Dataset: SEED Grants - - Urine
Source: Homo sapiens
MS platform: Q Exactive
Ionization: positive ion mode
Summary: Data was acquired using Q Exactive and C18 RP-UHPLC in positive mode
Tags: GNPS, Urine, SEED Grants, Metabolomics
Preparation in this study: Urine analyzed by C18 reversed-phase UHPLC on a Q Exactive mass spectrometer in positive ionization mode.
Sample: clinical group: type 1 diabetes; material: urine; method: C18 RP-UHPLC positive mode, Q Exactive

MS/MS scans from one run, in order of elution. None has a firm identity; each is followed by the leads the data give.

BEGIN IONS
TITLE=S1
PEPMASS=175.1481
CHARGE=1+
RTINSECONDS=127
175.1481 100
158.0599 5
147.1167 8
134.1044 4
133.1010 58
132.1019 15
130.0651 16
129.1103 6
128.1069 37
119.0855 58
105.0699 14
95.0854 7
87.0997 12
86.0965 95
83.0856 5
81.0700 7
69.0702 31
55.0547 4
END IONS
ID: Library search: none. No confident formula. Precursor loses C3H6 to 133.1010, C4H8 to 119.0855. Low-mass fragments fit 147.1167 C11H15+, 133.1010 C10H13+, 119.0855 C9H11+, 105.0699 C8H9+, 95.0854 C7H11+, 83.0856 C6H11+, 81.0700 C6H9+, 69.0702 C5H9+.

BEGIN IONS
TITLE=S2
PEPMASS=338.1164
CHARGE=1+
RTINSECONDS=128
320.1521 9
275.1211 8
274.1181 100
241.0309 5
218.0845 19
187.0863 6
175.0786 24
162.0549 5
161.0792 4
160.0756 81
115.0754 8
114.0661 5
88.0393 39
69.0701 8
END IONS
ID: Tentative composition C15H20N3O4S+. Estimated probability 0.63.
Assigned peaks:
- 69.0701 = C5H9+
- 88.0393 = C3H6NO2+
- 114.0661 = C4H8N3O+
- 115.0754 = C6H11O2+
- 160.0756 = C10H10NO+ loss of C5H10N2O3S
- 162.0549 = C9H8NO2+ loss of C6H12N2O2S
- 175.0786 = C8H15O2S+ loss of C7H5N3O2
- 187.0863 = C11H11N2O+ loss of C4H9NO3S
- 218.0845 = C9H16NO3S+ loss of C6H4N2O
- 241.0309 = C14H9O2S+ loss of CH11N3O2
- 274.1181 = C14H16N3O3+ loss of CH4OS

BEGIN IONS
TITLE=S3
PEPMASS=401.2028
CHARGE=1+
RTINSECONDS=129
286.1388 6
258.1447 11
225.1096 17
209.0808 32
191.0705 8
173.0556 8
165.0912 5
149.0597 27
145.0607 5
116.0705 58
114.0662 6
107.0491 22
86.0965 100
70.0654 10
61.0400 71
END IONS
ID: Likely formula C17H28N4O7 ([M+H]+, ion C17H29N4O7+). Estimated probability 0.83.
Assigned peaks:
- 70.0654 = C4H8N+
- 86.0965 = C5H12N+
- 107.0491 = C7H7O+
- 114.0662 = C4H8N3O+
- 116.0705 = C5H10NO2+
- 145.0607 = C5H9N2O3+
- 149.0597 = C9H9O2+
- 165.0912 = C10H13O2+
- 173.0556 = C6H9N2O4+
- 191.0705 = C11H11O3+
- 209.0808 = C11H13O4+ loss of C6H16N4O3
- 258.1447 = C11H20N3O4+ loss of C6H9NO3
- 286.1388 = C12H20N3O5+ loss of C5H9NO2

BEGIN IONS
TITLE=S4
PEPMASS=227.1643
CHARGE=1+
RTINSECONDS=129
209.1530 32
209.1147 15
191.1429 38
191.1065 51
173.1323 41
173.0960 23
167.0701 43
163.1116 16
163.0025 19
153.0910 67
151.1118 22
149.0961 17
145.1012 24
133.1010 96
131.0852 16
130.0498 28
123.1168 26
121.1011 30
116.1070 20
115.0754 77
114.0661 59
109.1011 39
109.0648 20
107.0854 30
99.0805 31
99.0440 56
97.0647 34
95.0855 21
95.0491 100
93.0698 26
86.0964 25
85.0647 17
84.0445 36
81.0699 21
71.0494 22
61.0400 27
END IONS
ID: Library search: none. No confident formula. Precursor loses H2O to 209.1530, 2 H2O to 191.1429, 3 H2O to 173.1323. Low-mass fragments fit 151.1118 C10H15O+, 123.1168 C9H15+, 121.1011 C9H13+, 115.0754 C6H11O2+, 109.1011 C8H13+, 109.0648 C7H9O+, 107.0854 C8H11+, 99.0805 C6H11O+, 99.0440 C5H7O2+, 97.0647 C6H9O+, 95.0855 C7H11+, 95.0491 C6H7O+, 93.0698 C7H9+, 85.0647 C5H9O+, 81.0699 C6H9+, 71.0494 C4H7O+.

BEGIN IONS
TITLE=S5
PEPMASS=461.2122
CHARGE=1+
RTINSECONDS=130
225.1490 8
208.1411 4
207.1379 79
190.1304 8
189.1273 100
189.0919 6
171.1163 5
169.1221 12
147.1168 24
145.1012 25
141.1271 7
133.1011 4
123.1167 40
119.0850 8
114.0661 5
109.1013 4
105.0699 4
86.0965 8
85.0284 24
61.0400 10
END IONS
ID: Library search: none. Formula candidates: C20H33N2O10+ (94% of fragment height); C21H29N6O6+ (97% of fragment height). If C20H33N2O10+: main product ions: 225.1490 C13H21O3+, 207.1379 C13H19O2+, 189.1273 C13H17O+, 189.0919 C12H13O2+, 171.1163 C13H15+, 169.1221 C10H17O2+, 147.1168 C11H15+, 145.1012 C11H13+, 141.1271 C9H17O+, 133.1011 C10H13+, 123.1167 C9H15+, 119.0850 C9H11+, 109.1013 C8H13+, 105.0699 C8H9+, 86.0965 C5H12N+, 85.0284 C4H5O2+.

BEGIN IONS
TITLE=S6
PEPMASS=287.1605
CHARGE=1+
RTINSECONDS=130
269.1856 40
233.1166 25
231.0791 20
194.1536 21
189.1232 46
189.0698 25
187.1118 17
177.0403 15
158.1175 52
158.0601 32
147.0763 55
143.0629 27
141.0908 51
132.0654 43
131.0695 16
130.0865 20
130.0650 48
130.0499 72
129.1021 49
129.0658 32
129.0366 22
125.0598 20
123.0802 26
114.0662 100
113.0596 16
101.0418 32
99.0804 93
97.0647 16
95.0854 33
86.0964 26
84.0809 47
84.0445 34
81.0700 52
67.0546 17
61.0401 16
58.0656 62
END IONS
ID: Likely formula C13H22N2O5 ([M+H]+, ion C13H23N2O5+). Class: Carboxylic acids and derivatives. A better scan would help confirm this. Estimated probability 0.82.
Assigned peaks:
- 58.0656 = C3H8N+
- 67.0546 = C5H7+
- 81.0700 = C6H9+
- 84.0445 = C4H6NO+
- 84.0809 = C5H10N+
- 86.0964 = C5H12N+
- 95.0854 = C7H11+ loss of C6H12N2O5
- 97.0647 = C6H9O+ loss of C7H14N2O4
- 99.0804 = C6H11O+ loss of C7H12N2O4
- 113.0596 = C6H9O2+ loss of C7H14N2O3
- 123.0802 = C8H11O+ loss of C5H12N2O4
- 125.0598 = C7H9O2+ loss of C6H14N2O3
- 129.0658 = C5H9N2O2+ loss of C8H14O3
- 129.1021 = C6H13N2O+ loss of C7H10O4
- 130.0499 = C5H8NO3+ loss of C8H15NO2
- 130.0650 = C9H8N+ loss of C4H15NO5
- 130.0865 = C6H12NO2+ loss of C7H11NO3
- 132.0654 = C5H10NO3+ loss of C8H13NO2
- 141.0908 = C8H13O2+ loss of C5H10N2O3
- 147.0763 = C5H11N2O3+ loss of C8H12O2
- 158.0601 = C10H8NO+ loss of C3H15NO4
- 158.1175 = C8H16NO2+ loss of C5H7NO3
- 189.1232 = C8H17N2O3+ loss of C5H6O2
- 194.1536 = C12H20NO+ loss of CH3NO4

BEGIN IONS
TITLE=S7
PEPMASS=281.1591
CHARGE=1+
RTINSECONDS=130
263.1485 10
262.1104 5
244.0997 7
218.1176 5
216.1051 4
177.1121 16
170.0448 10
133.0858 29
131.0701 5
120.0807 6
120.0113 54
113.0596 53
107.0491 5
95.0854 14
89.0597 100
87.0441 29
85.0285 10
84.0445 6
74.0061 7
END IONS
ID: Likely formula C12H24O7 ([M+H]+, ion C12H25O7+). Estimated probability 0.81.
Assigned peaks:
- 85.0285 = C4H5O2+ loss of C8H20O5
- 87.0441 = C4H7O2+ loss of C8H18O5
- 89.0597 = C4H9O2+ loss of C8H16O5
- 95.0854 = C7H11+ loss of C5H14O7
- 107.0491 = C7H7O+ loss of C5H18O6
- 113.0596 = C6H9O2+ loss of C6H16O5
- 131.0701 = C6H11O3+ loss of C6H14O4
- 133.0858 = C6H13O3+ loss of C6H12O4
- 177.1121 = C8H17O4+ loss of C4H8O3
- 263.1485 = C12H23O6+ loss of H2O
Possible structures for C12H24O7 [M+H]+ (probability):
- 0.11 OCCOC=COCCOCCOCCOCCO
- 0.05 1,4,7,10,13,16-hexaoxacyclooctadecan-2-ol, OC1COCCOCCOCCOCCOCCO1
- 0.84 something else

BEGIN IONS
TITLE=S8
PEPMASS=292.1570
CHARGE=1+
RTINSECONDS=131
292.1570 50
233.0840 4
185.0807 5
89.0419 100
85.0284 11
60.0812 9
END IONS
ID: Tentative composition C13H26NO4S+. A better scan would help confirm this. Estimated probability 0.76.
Assigned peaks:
- 60.0812 = C3H10N+
- 85.0284 = C4H5O2+
- 89.0419 = C4H9S+
- 185.0807 = C9H13O4+ loss of C4H13NS
- 233.0840 = C10H17O4S+ loss of C3H9N
- 292.1570 = C13H26NO4S+ precursor

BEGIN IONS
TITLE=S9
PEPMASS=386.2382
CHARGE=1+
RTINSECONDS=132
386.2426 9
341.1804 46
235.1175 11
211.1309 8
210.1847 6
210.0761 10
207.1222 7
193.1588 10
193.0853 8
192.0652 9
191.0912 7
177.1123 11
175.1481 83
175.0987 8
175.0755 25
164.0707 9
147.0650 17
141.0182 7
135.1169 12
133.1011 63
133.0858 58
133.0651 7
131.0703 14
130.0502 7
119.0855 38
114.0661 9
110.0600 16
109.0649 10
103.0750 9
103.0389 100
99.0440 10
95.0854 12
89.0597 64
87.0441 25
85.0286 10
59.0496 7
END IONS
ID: Likely magnesium adduct ion: MgC18H36NO6+. Estimated probability 0.56.

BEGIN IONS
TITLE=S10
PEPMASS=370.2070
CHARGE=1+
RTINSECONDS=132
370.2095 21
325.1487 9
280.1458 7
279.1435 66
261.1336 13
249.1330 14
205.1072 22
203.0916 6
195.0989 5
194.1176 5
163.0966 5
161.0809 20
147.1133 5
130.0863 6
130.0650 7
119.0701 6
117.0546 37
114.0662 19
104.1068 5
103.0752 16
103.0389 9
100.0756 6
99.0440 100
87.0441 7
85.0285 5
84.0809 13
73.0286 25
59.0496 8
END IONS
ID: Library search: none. Formula candidates: C15H32NO9+ (91% of fragment height). If C15H32NO9+: fragment formulas: 325.1487 C13H25O9+, 279.1435 C12H23O7+, 261.1336 C12H21O6+, 249.1330 C11H21O6+, 205.1072 C9H17O5+, 203.0916 C9H15O5+, 194.1176 C11H16NO2+, 163.0966 C7H15O4+, 161.0809 C7H13O4+, 119.0701 C5H11O3+, 117.0546 C5H9O3+, 103.0752 C5H11O2+, 103.0389 C4H7O3+, 99.0440 C5H7O2+, 87.0441 C4H7O2+, 85.0285 C4H5O2+, 73.0286 C3H5O2+, 59.0496 C3H7O+. Precursor loses C3H9NO2 to 279.1435.

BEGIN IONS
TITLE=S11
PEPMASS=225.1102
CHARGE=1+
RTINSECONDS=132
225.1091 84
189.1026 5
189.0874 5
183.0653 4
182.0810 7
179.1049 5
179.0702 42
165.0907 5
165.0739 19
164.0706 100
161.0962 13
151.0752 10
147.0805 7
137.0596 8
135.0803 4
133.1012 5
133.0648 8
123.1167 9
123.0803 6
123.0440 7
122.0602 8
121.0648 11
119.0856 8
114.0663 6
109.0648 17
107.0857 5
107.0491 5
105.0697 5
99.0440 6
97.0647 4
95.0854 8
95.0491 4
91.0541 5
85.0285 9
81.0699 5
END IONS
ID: Tentative composition C10H18NaO4+. This ion alone may not settle the call. Much of the strong signal is not assigned to this ion.

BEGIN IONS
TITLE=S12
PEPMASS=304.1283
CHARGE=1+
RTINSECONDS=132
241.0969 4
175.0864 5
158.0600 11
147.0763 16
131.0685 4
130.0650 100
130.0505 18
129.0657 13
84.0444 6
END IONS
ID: Likely indol-3-ylacetylglutamine, NC(=O)CCC(NC(=O)Cc1c[nH]c2ccccc12)C(=O)O (C15H17N3O4, [M+H]+). Class: Carboxylic acids and derivatives. Estimated probability 0.72.
Assigned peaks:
- 84.0444 = C4H6NO+
- 129.0657 = C5H9N2O2+ loss of C10H9NO2
- 130.0505 = C5H8NO3+ from *C(CCC(N)=O)C(=O)O
- 130.0650 = C9H8N+ indolylmethyl (quinolinium)
- 147.0763 = C5H11N2O3+ from *NC(CCC(N)=O)C(=O)O
- 158.0600 = C10H8NO+ from *C(=O)Cc1c[nH]c2ccccc12
- 175.0864 = C10H11N2O+ from *NC(=O)Cc1c[nH]c2ccccc12
- 241.0969 = C14H13N2O2+ loss of CH5NO2
Possible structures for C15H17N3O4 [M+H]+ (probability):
- 0.72 indol-3-ylacetylglutamine, NC(=O)CCC(NC(=O)Cc1c[nH]c2ccccc12)C(=O)O
- 0.28 something else

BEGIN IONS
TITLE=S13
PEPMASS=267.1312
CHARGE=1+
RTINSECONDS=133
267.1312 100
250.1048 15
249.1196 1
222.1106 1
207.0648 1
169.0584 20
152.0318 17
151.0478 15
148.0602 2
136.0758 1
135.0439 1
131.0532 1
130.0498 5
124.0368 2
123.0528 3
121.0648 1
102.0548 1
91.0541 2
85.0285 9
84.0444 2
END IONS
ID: [M+Na]+ of C11H20N2O4; probably hexanoylglutamine, CCCCCC(=O)NC(CCC(N)=O)C(=O)O or a near isomer. Class: Carboxylic acids and derivatives. Estimated probability 0.89.
Assigned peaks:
- 84.0444 = C4H6NO+ loss of C7H14NNaO3
- 85.0285 = C4H5O2+ loss of C7H15N2NaO2
- 91.0541 = C7H7+ loss of C4H13N2NaO4
- 102.0548 = C4H8NO2+ loss of C7H12NNaO2
- 121.0648 = C8H9O+ loss of C3H11N2NaO3
- 123.0528 = C4H8N2NaO+ loss of C7H12O3
- 124.0368 = C4H7NNaO2+ loss of C7H13NO2
- 130.0498 = C5H8NO3+ loss of C6H12NNaO
- 135.0439 = C8H7O2+ loss of C3H13N2NaO2
- 136.0758 = C8H10NO+ loss of C3H10NNaO3
- 148.0602 = C5H10NO4+ loss of C6H10NNa
- 151.0478 = C5H8N2NaO2+ loss of C6H12O2
- 152.0318 = C5H7NNaO3+ loss of C6H13NO
- 169.0584 = C5H10N2NaO3+ loss of C6H10O
- 222.1106 = C10H17NNaO3+ loss of CH3NO
- 250.1048 = C11H17NNaO4+ loss of NH3
- 267.1312 = C11H20N2NaO4+ precursor
Possible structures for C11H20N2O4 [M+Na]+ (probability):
- 0.36 hexanoylglutamine, CCCCCC(=O)NC(CCC(N)=O)C(=O)O
- 0.07 isocaproylglutamine, CC(C)CCC(=O)NC(CCC(N)=O)C(=O)O
- 0.57 something else

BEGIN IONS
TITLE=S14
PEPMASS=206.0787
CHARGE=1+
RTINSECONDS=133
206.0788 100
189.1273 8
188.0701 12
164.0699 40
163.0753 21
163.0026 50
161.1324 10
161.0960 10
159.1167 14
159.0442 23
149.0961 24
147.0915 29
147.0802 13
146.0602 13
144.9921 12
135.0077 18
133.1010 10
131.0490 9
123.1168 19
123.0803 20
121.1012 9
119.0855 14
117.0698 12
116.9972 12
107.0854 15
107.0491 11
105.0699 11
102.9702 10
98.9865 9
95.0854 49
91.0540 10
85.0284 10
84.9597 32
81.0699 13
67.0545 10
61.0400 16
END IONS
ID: Composition C9H13NNaO3+; not identified further. This ion alone may not settle the call.

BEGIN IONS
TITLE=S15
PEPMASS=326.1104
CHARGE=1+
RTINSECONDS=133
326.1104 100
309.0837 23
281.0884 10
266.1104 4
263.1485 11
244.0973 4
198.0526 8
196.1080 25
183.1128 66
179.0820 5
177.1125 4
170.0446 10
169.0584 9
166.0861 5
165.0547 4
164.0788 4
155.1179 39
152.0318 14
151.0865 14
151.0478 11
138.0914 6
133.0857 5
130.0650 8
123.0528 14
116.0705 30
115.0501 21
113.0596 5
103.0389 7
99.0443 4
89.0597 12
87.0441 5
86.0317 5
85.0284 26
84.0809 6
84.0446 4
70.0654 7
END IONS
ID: Tentative composition C15H17N3NaO4+. Estimated probability 0.56.
Assigned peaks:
- 70.0654 = C4H8N+
- 84.0446 = C4H6NO+
- 84.0809 = C5H10N+
- 85.0284 = C4H5O2+
- 87.0441 = C4H7O2+
- 99.0443 = C5H7O2+
- 103.0389 = C4H7O3+
- 113.0596 = C6H9O2+
- 115.0501 = C4H7N2O2+
- 116.0705 = C5H10NO2+
- 123.0528 = C4H8N2NaO+
- 130.0650 = C9H8N+ loss of C6H9N2NaO4
- 138.0914 = C8H12NO+ loss of C7H5N2NaO3
- 151.0478 = C5H8N2NaO2+ loss of C10H9NO2
- 151.0865 = C8H11N2O+ loss of C7H6NNaO3
- 152.0318 = C5H7NNaO3+ loss of C10H10N2O
- 164.0788 = C6H11N3NaO+ loss of C9H6O3
- 165.0547 = C9H9O3+ loss of C6H8N3NaO
- 166.0861 = C9H12NO2+ loss of C6H5N2NaO2
- 169.0584 = C5H10N2NaO3+ loss of C10H7NO
- 170.0446 = C7H8NO4+ loss of C8H9N2Na
- 179.0820 = C9H11N2O2+ loss of C6H6NNaO2
- 183.1128 = C9H15N2O2+ loss of C6H2NNaO2
- 196.1080 = C9H14N3O2+ loss of C6H3NaO2
- 198.0526 = C10H9NNaO2+ loss of C5H8N2O2
- 244.0973 = C14H14NO3+ loss of CH3N2NaO
- 281.0884 = C14H14N2NaO3+ loss of CH3NO
- 309.0837 = C15H14N2NaO4+ loss of NH3
- 326.1104 = C15H17N3NaO4+ precursor
Possible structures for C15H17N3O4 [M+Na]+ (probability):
- 0.35 indol-3-ylacetylglutamine, NC(=O)CCC(NC(=O)Cc1c[nH]c2ccccc12)C(=O)O
- 0.65 something else
